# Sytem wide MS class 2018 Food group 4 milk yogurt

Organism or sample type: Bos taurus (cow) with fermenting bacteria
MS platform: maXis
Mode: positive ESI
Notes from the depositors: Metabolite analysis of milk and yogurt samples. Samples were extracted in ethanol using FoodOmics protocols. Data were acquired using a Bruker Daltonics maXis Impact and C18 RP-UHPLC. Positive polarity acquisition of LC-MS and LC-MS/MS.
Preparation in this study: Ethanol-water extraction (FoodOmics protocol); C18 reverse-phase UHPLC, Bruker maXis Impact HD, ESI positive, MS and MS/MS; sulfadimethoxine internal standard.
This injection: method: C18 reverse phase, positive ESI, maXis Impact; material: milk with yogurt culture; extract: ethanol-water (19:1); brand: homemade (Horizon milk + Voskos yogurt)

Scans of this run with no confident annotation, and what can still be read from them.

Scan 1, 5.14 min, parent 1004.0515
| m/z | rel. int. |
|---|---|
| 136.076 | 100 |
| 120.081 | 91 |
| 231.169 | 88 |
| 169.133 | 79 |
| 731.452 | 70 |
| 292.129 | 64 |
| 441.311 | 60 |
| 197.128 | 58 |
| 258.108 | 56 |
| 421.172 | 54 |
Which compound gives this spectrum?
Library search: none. No confident formula. Small ions: 136.076 C8H10NO+, 120.081 C8H10N+.

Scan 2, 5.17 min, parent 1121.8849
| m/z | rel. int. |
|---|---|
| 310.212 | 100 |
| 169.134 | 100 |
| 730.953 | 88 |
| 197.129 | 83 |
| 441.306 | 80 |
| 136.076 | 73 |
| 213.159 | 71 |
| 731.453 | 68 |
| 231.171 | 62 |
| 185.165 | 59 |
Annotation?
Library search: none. No confident formula. Small ions: 169.134 C9H17N2O+, 136.076 C8H10NO+.

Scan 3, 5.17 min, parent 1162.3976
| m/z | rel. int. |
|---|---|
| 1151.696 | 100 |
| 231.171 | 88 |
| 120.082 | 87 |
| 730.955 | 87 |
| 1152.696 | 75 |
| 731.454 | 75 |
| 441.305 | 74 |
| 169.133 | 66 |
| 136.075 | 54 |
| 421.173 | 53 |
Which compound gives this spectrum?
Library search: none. No confident formula. Small ions: 120.082 C8H10N+.

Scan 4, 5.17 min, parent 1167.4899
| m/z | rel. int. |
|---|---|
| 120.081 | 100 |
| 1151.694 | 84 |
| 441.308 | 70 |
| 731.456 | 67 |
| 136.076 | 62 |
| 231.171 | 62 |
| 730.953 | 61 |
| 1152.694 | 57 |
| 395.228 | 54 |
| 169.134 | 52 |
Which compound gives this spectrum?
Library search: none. No confident formula. Small ions: 169.134 C9H17N2O+, 136.076 C8H10NO+, 120.081 C8H10N+.

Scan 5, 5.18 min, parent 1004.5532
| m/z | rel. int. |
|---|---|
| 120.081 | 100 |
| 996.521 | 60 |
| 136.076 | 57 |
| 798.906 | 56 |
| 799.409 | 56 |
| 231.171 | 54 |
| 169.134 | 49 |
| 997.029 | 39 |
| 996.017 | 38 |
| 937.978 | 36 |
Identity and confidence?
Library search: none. No confident formula. Small ions: 169.134 C9H17N2O+, 136.076 C8H10NO+, 120.081 C8H10N+.

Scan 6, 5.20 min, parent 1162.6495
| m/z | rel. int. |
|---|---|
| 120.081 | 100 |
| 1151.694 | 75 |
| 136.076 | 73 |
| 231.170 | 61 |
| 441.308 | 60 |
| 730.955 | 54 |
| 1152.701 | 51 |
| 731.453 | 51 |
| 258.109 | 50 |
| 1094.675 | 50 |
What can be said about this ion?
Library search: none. No confident formula. Small ions: 136.076 C8H10NO+, 120.081 C8H10N+.

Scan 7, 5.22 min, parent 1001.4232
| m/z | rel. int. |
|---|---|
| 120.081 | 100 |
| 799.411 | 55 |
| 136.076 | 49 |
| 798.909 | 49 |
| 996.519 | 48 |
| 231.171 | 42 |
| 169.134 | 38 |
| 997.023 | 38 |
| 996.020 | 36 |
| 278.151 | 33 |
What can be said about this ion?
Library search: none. No confident formula. Small ions: 169.134 C9H17N2O+, 136.076 C8H10NO+, 120.081 C8H10N+.

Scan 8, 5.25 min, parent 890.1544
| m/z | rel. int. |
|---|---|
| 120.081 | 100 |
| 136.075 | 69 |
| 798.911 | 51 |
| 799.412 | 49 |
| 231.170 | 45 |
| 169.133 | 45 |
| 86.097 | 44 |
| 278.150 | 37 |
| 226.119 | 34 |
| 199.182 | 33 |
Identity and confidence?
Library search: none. No confident formula. Small ions: 120.081 C8H10N+, 86.097 C5H12N+.

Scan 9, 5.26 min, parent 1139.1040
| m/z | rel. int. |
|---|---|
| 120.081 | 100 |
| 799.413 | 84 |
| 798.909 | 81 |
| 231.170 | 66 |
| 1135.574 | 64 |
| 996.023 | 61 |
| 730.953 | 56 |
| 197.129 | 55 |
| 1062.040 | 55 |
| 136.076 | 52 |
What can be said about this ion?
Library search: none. No confident formula. Small ions: 136.076 C8H10NO+, 120.081 C8H10N+.

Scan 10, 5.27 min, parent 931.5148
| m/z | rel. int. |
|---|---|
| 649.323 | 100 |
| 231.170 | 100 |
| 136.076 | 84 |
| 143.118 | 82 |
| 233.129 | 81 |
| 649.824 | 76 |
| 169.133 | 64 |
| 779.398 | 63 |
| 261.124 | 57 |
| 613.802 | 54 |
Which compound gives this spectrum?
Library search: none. No confident formula. Small ions: 143.118 C7H15N2O+, 136.076 C8H10NO+.

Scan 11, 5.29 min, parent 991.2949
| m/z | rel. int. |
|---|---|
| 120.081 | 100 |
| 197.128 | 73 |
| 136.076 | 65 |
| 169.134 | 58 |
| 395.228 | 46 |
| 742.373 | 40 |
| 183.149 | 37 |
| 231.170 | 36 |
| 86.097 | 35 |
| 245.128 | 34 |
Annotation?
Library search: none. No confident formula. Small ions: 169.134 C9H17N2O+, 136.076 C8H10NO+, 120.081 C8H10N+, 86.097 C5H12N+.

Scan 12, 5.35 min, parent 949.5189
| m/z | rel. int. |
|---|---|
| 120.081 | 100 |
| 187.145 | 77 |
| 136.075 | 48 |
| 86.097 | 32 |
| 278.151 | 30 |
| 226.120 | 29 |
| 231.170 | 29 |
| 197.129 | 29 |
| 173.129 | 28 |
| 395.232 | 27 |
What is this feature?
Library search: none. No confident formula. Small ions: 173.129 C8H17N2O2+, 120.081 C8H10N+, 86.097 C5H12N+.

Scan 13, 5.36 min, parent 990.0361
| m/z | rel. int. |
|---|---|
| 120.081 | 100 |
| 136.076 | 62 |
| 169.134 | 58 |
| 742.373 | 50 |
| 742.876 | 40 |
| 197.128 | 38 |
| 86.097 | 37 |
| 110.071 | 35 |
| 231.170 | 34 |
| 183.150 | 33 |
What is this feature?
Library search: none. No confident formula. Small ions: 169.134 C9H17N2O+, 136.076 C8H10NO+, 120.081 C8H10N+, 110.071 C5H8N3+, 86.097 C5H12N+.

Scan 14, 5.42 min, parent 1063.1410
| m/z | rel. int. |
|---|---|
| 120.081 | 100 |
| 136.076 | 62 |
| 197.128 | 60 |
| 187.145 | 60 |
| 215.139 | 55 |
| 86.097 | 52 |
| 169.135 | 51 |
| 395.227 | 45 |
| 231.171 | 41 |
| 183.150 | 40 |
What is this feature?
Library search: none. No confident formula. Small ions: 136.076 C8H10NO+, 120.081 C8H10N+, 86.097 C5H12N+.

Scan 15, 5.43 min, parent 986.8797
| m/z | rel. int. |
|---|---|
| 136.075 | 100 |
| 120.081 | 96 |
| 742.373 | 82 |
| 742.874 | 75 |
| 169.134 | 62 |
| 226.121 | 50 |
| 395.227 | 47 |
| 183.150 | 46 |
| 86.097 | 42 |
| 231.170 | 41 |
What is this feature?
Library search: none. No confident formula. Small ions: 169.134 C9H17N2O+, 120.081 C8H10N+, 86.097 C5H12N+.
